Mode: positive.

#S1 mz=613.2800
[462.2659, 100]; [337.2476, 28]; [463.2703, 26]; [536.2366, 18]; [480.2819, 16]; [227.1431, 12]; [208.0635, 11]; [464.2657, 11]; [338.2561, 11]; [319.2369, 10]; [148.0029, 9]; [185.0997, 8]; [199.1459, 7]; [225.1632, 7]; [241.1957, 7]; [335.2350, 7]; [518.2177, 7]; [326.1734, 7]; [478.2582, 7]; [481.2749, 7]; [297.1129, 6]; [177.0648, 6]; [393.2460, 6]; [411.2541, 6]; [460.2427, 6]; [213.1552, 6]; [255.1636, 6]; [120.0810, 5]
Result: C26H49N2O10S2+; most likely C26H45NO10S2 as [M+NH4]+. No structure assigned. RT 242 s.
Candidates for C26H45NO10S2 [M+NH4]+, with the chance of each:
- 0.32 3-Sulfocholyltaurine, CC(CCC(=O)NCCS(=O)(=O)O)C1CCC2C3C(O)CC4CC(OS(=O)(=O)O)CCC4(C)C3CC(O)C12C
- 0.10 CC(CCC(=O)NCCS(=O)(=O)O)C1CCC2C3C(OS(=O)(=O)O)CC4CC(O)CCC4(C)C3CC(O)C12C
- 0.04 CC(CCC(=O)NCCS(=O)(=O)O)C1CCC2C3C(OS(=O)(=O)O)C(O)C4CC(O)CCC4(C)C3CCC12C
- 0.54 something else

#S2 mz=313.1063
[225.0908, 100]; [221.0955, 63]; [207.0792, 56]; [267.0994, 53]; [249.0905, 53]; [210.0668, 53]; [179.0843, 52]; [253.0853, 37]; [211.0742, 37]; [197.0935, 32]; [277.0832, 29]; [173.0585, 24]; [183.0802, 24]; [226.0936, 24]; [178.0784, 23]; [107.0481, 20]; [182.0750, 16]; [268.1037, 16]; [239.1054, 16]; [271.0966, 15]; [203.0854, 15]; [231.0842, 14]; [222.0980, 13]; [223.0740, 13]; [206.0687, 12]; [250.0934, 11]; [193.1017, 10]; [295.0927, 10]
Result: C18H17O5+; most likely C18H16O5 as [M+H]+. No structure assigned. RT 243 s.

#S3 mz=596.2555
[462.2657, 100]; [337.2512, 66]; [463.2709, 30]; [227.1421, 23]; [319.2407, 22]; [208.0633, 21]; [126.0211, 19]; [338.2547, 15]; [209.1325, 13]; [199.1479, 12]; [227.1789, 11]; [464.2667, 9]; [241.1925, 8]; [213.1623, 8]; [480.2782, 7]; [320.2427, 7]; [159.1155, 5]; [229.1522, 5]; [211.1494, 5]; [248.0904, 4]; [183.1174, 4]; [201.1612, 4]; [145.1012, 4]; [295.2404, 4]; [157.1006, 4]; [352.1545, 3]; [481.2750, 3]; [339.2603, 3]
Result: [M+H]+ of C26H45NO10S2; a weak lead is 3-Sulfocholyltaurine, CC(CCC(=O)NCCS(=O)(=O)O)C1CCC2C3C(O)CC4CC(OS(=O)(=O)O)CCC4(C)C3CC(O)C12C or something close to it. Class: Steroids and steroid derivatives. RT 245 s.
Candidates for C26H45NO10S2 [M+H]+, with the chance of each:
- 0.40 3-Sulfocholyltaurine, CC(CCC(=O)NCCS(=O)(=O)O)C1CCC2C3C(O)CC4CC(OS(=O)(=O)O)CCC4(C)C3CC(O)C12C
- 0.13 CC(CCC(=O)NCCS(=O)(=O)O)C1CCC2C3C(OS(=O)(=O)O)CC4CC(O)CCC4(C)C3CC(O)C12C
- 0.06 CC(CCC(=O)NCCS(=O)(=O)O)C1CCC2C3C(OS(=O)(=O)O)C(O)C4CC(O)CCC4(C)C3CCC12C
- 0.41 something else

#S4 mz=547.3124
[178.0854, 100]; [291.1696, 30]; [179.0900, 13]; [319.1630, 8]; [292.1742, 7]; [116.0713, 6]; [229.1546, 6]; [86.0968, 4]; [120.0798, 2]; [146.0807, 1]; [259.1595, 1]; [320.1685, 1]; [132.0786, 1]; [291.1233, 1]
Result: Fragments: 319.1630 C17H23N2O4+, 291.1696 C16H23N2O3+, 178.0854 C10H12NO2+, 116.0713 C5H10NO2+. C28H43N4O7+; most likely C28H42N4O7 as [M+H]+. No structure assigned. RT 247 s.

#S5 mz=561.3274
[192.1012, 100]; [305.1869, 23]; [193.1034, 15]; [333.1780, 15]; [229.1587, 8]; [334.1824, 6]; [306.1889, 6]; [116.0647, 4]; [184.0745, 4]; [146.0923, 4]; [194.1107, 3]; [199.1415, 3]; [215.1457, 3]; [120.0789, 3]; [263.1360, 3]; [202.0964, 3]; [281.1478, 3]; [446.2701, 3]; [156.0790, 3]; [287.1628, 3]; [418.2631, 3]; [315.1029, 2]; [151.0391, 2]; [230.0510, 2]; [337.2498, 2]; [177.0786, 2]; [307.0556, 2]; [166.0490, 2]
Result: C29H45N4O7+; most likely C29H44N4O7 as [M+H]+. No structure assigned. RT 249 s.

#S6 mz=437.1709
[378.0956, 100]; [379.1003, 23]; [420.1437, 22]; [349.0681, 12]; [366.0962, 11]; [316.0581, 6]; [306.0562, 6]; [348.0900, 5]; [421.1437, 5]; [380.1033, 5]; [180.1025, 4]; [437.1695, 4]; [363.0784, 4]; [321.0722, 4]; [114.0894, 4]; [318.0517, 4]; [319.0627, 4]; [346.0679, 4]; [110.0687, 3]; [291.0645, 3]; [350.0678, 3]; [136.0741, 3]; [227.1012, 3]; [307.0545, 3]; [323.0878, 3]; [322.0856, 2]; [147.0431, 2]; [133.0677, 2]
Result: Tentative formulas, best first: C24H25N2O6+ 0.51. Under C24H25N2O6+: fragment formulas: 420.1437 C24H22NO6+, 378.0956 C21H16NO6+, 366.0962 C20H16NO6+, 349.0681 C20H13O6+, 180.1025 C10H14NO2+. Precursor loses NH3 to 420.1437, C3H9N to 378.0956. RT 250 s.

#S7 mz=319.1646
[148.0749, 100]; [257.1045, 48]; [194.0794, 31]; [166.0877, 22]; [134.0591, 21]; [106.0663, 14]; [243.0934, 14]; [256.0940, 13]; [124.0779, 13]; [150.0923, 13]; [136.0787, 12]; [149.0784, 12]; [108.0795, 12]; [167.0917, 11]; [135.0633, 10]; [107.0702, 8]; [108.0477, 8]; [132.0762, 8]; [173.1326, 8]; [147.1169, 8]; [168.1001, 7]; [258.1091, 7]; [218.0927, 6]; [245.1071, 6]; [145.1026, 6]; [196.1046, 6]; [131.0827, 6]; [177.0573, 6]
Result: C17H23N2O4+; most likely C17H22N2O4 as [M+H]+. No structure assigned. RT 253 s.

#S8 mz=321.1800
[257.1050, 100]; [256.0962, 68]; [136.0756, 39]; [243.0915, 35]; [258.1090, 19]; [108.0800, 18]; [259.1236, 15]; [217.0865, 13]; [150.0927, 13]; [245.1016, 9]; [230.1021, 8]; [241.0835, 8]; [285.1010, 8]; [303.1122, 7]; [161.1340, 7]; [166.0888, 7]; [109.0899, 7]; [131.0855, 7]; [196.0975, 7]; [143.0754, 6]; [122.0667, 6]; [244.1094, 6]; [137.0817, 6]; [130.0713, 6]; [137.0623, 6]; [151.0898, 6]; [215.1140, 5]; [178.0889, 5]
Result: Ion formula probably C17H25N2O4+. The call may need more than this one scan. RT 254 s.

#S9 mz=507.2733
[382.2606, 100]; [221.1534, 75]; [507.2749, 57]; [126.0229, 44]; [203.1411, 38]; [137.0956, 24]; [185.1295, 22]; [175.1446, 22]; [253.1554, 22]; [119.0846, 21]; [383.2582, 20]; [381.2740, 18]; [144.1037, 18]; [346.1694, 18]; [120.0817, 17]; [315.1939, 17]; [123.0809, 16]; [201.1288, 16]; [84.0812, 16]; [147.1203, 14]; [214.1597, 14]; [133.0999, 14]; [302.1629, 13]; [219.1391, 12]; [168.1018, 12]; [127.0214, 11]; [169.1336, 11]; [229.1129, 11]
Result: Fragments with one fitting formula: 123.0809 C8H11O+, 119.0846 C9H11+, 84.0812 C5H10N+. Commonly read as 84.0812 (lysine or pipecolate immonium), though other structures fit. RT 254 s.

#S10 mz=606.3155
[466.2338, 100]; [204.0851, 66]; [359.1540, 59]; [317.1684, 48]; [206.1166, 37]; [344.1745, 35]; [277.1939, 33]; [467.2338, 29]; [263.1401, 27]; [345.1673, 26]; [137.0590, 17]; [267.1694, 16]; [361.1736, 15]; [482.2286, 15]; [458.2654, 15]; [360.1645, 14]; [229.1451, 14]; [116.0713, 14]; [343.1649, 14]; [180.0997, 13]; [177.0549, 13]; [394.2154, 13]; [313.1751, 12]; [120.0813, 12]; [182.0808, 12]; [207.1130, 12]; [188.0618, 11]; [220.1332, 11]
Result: Fragments with one fitting formula: 120.0813 C8H10N+, 116.0713 C5H10NO2+. RT 257 s.

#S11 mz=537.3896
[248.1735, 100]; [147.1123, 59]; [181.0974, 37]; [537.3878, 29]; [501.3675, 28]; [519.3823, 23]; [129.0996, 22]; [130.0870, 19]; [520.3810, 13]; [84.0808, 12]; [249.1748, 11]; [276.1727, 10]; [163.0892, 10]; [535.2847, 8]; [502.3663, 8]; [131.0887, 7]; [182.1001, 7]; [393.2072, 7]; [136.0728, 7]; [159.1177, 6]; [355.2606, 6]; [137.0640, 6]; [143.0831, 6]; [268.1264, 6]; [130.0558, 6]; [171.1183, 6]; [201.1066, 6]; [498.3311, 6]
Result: Fragment formulas: 501.3675 C30H49N2O4+, 181.0974 C9H13N2O2+, 147.1123 C6H15N2O2+. C30H53N2O6+; most likely C30H52N2O6 as [M+H]+. No structure assigned. Class: Steroids and steroid derivatives. RT 260 s.
Candidates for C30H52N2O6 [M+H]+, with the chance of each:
- 0.08 CC(CCC(=O)NCCCCC(N)C(=O)O)C1CCC2C3C(O)C(O)C4CC(O)CCC4(C)C3CCC12C (in silico)
- 0.06 Lys-bMCA, CC(CCC(=O)NC(CCCCN)C(=O)O)C1CCC2C3C(O)C(O)C4CC(O)CCC4(C)C3CCC12C (in silico)
- 0.86 something else

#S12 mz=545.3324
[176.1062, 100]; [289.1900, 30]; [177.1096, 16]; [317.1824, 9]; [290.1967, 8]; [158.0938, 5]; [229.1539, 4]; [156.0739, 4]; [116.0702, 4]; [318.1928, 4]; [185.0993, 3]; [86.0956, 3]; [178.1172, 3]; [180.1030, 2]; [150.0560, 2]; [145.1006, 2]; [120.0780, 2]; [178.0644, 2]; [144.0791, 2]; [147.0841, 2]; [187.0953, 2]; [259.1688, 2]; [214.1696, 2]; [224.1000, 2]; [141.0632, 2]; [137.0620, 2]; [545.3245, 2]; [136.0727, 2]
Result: C29H45N4O6+; most likely C29H44N4O6 as [M+H]+. No structure assigned. RT 262 s.

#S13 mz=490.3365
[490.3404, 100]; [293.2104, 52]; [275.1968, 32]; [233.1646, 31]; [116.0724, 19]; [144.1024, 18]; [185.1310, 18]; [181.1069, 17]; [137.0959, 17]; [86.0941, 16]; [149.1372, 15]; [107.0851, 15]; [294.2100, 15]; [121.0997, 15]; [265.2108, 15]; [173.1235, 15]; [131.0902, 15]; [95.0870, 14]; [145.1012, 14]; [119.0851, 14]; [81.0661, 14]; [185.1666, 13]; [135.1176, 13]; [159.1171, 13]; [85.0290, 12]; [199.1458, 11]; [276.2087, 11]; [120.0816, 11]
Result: Fragments with one fitting formula: 145.1012 C11H13+, 144.1024 C7H14NO2+, 135.1176 C10H15+, 119.0851 C9H11+, 107.0851 C8H11+. RT 267 s.

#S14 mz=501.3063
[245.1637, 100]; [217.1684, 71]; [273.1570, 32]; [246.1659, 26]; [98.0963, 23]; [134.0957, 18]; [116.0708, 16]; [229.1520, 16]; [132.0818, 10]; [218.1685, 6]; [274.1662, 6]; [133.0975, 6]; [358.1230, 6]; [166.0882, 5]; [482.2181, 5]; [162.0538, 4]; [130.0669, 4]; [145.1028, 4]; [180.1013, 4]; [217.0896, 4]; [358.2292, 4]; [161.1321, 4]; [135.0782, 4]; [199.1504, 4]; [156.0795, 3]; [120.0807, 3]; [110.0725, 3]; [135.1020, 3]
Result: Fragments with one fitting formula: 134.0957 C9H12N+, 116.0708 C5H10NO2+, 98.0963 C6H12N+. RT 270 s.

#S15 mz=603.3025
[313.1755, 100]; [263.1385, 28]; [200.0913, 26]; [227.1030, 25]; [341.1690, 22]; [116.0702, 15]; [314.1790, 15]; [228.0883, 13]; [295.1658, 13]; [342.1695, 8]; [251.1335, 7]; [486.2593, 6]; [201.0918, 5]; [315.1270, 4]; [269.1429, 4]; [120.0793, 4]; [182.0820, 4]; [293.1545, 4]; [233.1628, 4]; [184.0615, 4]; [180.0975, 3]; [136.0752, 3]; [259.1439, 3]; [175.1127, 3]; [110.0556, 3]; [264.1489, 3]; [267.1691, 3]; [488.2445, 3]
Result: C30H43N4O9+; most likely C30H42N4O9 as [M+H]+. No structure assigned. RT 273 s.

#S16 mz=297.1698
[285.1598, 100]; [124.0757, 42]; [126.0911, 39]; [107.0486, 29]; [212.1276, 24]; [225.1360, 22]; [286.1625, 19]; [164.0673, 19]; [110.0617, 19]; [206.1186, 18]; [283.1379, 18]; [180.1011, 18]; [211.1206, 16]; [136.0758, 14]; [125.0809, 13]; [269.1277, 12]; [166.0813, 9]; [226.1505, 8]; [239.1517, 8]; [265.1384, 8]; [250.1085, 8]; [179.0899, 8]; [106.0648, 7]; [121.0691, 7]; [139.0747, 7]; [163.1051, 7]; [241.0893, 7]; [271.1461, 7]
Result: Fragments with one fitting formula: 136.0758 C8H10NO+, 124.0757 C7H10NO+, 106.0648 C7H8N+. RT 273 s.

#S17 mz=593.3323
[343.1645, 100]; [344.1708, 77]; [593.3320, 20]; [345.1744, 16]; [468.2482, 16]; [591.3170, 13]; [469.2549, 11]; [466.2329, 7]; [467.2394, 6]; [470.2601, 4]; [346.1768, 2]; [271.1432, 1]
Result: C33H45N4O6+; most likely C33H44N4O6 as [M+H]+. No structure assigned. Class: Tetrapyrroles and derivatives. RT 274 s.
Candidates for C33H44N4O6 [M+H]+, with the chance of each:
- 0.12 CCC1=C(C)C(=O)NC1CC1=NC(=Cc2[nH]c(CC3NC(=O)C(CC)C3C)c(C)c2CCC(=O)O)C(CCC(=O)O)=C1C (in silico)
- 0.04 CCC=C(C)C(Cc1[nH]c(C=C2N=C(CC3NC(=O)C(C)=C3CC)C(C)=C2CCC(=O)O)c(CCC(=O)O)c1C)NC=O
- 0.84 something else

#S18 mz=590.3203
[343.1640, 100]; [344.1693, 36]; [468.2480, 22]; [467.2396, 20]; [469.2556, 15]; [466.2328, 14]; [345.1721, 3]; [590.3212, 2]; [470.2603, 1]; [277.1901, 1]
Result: Tentatively the lipid LPC 22:6 (C30H50NO7P, [M+Na]+). The call may need more than this one scan. RT 274 s.

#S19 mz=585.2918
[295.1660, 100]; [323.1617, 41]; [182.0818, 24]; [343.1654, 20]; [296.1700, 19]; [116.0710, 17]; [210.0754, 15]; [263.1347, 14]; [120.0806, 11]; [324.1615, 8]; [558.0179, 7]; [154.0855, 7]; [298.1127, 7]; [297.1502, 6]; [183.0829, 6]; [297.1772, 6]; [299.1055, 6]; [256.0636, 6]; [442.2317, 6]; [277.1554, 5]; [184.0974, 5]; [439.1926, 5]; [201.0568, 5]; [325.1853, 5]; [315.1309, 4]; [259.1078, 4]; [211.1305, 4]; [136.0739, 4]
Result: Fragments with one fitting formula: 120.0806 C8H10N+, 116.0710 C5H10NO2+. RT 278 s.

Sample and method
Sample origin: Mus musculus
Mass spectrometer: maXis
Preparation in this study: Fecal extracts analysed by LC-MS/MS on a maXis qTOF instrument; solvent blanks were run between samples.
Sample: treatment: antibiotics (ampicillin, vancomycin, neomycin, metronidazole) and bile acid gavage; method: maXis qTOF, LC-MS/MS; time: before antibiotics; material: feces
Data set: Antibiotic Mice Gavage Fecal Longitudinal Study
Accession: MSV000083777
